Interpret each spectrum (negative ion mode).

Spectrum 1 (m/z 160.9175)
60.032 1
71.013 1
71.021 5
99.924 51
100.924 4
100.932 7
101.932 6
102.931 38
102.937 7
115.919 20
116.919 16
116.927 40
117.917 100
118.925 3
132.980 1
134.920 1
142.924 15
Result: Reads as inorganic or metal-containing ion. The spectrum may be mixed. Observed at 4.9 min. Energy setting: 21.5.

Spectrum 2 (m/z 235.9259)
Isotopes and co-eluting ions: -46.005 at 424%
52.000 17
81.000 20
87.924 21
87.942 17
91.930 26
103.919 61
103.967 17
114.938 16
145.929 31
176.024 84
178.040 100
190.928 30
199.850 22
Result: Reads as inorganic or metal-containing ion. Observed at 5.0 min. Energy setting: 21.5.

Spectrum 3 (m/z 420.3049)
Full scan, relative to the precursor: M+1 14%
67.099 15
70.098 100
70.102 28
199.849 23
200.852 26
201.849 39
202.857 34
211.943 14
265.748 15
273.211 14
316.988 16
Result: Ion formula probably C22H43O7-. What was isolated is the M+1 isotope of that ion. Observed at 5.0 min. Energy setting: 21.5.

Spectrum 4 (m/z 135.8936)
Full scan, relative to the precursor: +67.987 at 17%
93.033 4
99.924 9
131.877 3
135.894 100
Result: Reads as inorganic or metal-containing ion. This scan alone may not settle the call. Observed at 5.0 min. Energy setting: 21.5.

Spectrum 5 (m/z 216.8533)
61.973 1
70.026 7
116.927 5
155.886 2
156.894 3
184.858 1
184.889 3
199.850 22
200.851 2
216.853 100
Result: Reads as inorganic or metal-containing ion. Observed at 5.0 min. Energy setting: 21.5.

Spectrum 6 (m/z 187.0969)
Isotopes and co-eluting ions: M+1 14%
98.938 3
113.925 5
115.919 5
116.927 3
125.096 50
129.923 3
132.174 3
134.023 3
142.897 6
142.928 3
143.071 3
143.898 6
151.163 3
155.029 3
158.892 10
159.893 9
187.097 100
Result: Reads as inorganic or metal-containing ion. This scan alone may not settle the call. Observed at 4.9 min. Energy setting: 21.5.

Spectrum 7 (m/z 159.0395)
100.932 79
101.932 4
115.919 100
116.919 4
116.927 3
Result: Reads as inorganic or metal-containing ion. The spectrum may be mixed. Observed at 5.0 min. Energy setting: 21.5.

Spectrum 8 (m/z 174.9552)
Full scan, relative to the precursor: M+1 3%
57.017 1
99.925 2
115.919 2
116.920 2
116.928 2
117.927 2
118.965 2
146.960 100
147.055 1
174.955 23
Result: Reads as inorganic or metal-containing ion. Observed at 5.0 min. Energy setting: 21.5.

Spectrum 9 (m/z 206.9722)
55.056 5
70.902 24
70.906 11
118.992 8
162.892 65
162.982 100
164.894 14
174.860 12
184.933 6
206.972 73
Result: Reads as inorganic or metal-containing ion. Observed at 5.0 min. Energy setting: 21.5.

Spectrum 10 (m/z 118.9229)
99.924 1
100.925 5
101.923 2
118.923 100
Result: Reads as inorganic or metal-containing ion. Observed at 5.0 min. Energy setting: 21.5.

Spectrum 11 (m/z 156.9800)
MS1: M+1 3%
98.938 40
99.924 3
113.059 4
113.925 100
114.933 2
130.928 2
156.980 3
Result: Reads as inorganic or metal-containing ion. Observed at 5.0 min. Energy setting: 21.5.

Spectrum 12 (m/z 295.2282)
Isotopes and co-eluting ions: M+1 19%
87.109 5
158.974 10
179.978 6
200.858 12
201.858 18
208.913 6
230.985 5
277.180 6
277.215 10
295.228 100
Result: Ion formula probably C18H31O3-. Observed at 5.0 min. Energy setting: 21.5.

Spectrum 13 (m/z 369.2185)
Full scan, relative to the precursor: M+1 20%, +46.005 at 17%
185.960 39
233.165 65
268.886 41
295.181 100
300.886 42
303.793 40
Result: Ion formula probably C22H29N2O3-. This scan alone may not settle the call. Observed at 4.9 min. Energy setting: 21.5.

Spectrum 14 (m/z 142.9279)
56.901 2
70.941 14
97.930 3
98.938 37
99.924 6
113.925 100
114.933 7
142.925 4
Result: Reads as inorganic or metal-containing ion. Observed at 5.0 min. Energy setting: 21.5.

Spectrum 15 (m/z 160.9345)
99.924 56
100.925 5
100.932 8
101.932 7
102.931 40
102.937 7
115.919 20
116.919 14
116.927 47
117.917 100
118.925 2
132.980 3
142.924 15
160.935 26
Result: Reads as inorganic or metal-containing ion. The spectrum may be mixed. Observed at 4.9 min. Energy setting: 21.5.

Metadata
Sample origin: Solanum lycopersicum
MS platform: Thermo Q Exactive Plus Orbitrap
Study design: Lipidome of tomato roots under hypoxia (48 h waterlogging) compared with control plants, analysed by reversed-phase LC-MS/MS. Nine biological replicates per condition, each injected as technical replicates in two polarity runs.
Material: roots
Strain: Moneymaker
Method: C30 reversed phase, negative mode
Treatment: control (no waterlogging)
Extract: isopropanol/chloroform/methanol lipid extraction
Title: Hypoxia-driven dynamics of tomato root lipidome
